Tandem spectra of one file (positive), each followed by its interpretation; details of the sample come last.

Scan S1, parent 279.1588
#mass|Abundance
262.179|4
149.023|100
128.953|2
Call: Likely formula C16H22O4 ([M+H]+, ion C16H23O4+). Class: Benzene and substituted derivatives. (p = 0.98). RT 13.8 min.
Candidates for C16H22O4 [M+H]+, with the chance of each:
  0.30 Dibutyl phthalate, CCCCOC(=O)c1ccccc1C(=O)OCCCC
  0.11 Diisobutyl phthalate, CC(C)COC(=O)c1ccccc1C(=O)OCC(C)C
  0.07 MEHP, CCCCC(CC)COC(=O)c1ccccc1C(=O)O
  0.05 Octyl hydrogen phthalate, CCCCCCCCOC(=O)c1ccccc1C(=O)O
  0.47 other

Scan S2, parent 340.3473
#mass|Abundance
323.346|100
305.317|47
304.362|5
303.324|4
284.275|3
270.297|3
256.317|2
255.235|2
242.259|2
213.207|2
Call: Ion formula probably C22H44NO+. What was isolated is the M+2 isotope of that ion. RT 13.9 min.

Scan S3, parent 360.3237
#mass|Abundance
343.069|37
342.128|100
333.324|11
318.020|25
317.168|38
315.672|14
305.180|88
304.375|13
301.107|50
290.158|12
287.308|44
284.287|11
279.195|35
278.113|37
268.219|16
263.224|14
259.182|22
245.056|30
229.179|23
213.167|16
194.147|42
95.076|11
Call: Ion formula C22H43NNaO+; adduct and structure open. Another ion of the same compound would help confirm this. RT 14.0 min.

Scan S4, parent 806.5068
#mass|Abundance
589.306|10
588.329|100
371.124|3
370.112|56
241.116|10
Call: Likely formula C48H69N3O6 ([M+Na]+, ion C48H69N3NaO6+). Class: Benzene and substituted derivatives. This scan alone may not settle the call. (p = 0.75). RT 14.2 min.
Candidates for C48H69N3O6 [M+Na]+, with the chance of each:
  0.30 Irganox 3114, CC(C)(C)c1cc(Cn2c(=O)n(Cc3cc(C(C)(C)C)c(O)c(C(C)(C)C)c3)c(=O)n(Cc3cc(C(C)(C)C)c(O)c(C(C)(C)C)c3)c2=O)cc(C(C)(C)C)c1O
  0.70 other

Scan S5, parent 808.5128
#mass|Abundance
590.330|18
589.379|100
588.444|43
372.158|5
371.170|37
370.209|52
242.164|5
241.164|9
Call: Ion formula probably C48H69N3NaO6+. What was isolated is the M+2 isotope of that ion. (p = 0.68). RT 14.2 min.

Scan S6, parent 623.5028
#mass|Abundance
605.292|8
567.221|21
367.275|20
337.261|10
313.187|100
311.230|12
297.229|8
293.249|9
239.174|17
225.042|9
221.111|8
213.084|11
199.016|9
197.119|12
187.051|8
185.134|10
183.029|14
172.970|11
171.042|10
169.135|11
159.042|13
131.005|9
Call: Ion formula C41H67O4+; adduct and structure open. This scan alone may not settle the call. Some main peaks are unassigned, so the spectrum may be mixed. RT 14.8 min.

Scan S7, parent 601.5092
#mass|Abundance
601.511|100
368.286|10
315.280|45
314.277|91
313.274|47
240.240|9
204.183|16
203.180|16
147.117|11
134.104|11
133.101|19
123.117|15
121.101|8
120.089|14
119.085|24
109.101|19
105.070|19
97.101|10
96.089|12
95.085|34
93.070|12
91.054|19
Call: By mass alone: 119.085 C9H11+, 105.070 C8H9+, 95.085 C7H11+. RT 15.0 min.

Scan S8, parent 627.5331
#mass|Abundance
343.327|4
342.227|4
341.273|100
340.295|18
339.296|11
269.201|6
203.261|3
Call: Ion formula C41H71O4+; adduct and structure open. This scan alone may not settle the call. Some main peaks are unassigned, so the spectrum may be mixed. RT 15.7 min.

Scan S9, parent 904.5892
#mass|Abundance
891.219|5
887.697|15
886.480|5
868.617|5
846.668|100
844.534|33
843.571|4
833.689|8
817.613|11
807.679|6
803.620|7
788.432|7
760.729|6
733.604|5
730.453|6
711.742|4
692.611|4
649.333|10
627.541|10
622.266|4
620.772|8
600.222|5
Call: Ion formula probably C47H87NO13P+. Some main peaks are unassigned, so the spectrum may be mixed. RT 16.9 min.

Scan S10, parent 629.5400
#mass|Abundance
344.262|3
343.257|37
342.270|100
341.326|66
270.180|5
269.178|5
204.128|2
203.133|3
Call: Ion formula probably C41H71O4+. What was isolated is the M+2 isotope of that ion. RT 17.0 min.

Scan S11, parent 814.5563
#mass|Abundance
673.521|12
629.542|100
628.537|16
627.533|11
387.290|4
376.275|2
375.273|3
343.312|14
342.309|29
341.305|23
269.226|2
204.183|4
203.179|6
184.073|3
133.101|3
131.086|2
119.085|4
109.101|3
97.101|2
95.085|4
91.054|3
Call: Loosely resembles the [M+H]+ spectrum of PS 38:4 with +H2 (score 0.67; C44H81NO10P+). RT 17.5 min.

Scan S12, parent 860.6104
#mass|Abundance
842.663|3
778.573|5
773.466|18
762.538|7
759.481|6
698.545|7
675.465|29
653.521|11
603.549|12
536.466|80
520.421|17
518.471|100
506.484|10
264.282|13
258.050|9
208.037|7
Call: A weak lead: Hex2Cer 34:2;O2, C46H85NO13, [M+H]+. This scan alone may not settle the call. (p = 0.50). RT 17.6 min.

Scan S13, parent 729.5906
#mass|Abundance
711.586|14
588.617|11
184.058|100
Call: Ion formula probably C41H82N2O6P+. This scan alone may not settle the call. Some main peaks are unassigned, so the spectrum may be mixed. RT 18.5 min.

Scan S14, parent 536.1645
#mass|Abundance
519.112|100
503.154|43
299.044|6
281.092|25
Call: Reads as siloxane background ion. This scan alone may not settle the call. (p = 0.93). RT 18.5 min.

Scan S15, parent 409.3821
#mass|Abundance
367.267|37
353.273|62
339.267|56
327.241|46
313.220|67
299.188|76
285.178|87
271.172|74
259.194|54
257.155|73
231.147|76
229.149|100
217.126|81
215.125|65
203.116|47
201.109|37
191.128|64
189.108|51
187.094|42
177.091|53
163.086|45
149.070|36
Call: Ion formula probably C30H49+. This scan alone may not settle the call. Some main peaks are unassigned, so the spectrum may be mixed. RT 19.2 min.

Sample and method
Source: Homo sapiens
Instrument: LTQ Orbitrap Velos
This injection: treatment: Zika virus infection; time: 24 h post infection; material: cultured cells (lipid extract); strain: Huh7 cell line; method: positive ion mode lipidomics, LC-MS/MS
Title: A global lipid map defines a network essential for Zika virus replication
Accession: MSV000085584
